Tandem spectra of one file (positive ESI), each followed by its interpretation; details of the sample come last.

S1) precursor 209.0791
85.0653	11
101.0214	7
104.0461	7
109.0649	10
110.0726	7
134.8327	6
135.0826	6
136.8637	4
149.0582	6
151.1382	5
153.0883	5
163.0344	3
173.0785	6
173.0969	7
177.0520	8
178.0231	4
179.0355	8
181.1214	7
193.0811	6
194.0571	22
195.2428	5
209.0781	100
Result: Precursor loses CH4O to 177.0520, C2H4O2 to 149.0582. Candidate ion formulas, none certain: C11H13O4+ (41% of fragment height). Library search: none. Observed at 2.3 min.

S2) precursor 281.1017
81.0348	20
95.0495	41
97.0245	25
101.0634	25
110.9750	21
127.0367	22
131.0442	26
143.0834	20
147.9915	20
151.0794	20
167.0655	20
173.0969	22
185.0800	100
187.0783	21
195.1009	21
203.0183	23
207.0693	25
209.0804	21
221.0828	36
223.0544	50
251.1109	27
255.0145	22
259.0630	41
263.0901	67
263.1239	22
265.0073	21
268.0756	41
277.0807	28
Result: Tentative composition C14H17O6+. Much of the strong signal is not assigned to this ion. Observed at 2.3 min.

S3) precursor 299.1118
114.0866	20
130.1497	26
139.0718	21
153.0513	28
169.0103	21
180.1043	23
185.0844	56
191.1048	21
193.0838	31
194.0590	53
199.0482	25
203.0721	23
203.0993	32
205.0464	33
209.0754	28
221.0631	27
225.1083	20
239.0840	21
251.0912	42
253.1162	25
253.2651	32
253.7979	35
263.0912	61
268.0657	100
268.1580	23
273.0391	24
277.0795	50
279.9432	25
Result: Precursor loses 2 H2O to 263.0912, C6H6 to 221.0631. No confident formula. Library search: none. Observed at 2.3 min.

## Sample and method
Instrument: maXis
Study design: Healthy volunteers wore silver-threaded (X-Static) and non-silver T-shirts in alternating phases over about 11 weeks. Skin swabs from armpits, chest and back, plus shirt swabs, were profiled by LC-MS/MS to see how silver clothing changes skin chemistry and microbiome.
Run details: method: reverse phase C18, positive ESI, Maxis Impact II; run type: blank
Dataset: Lululemon clothes study
Keywords: clothes, beauty
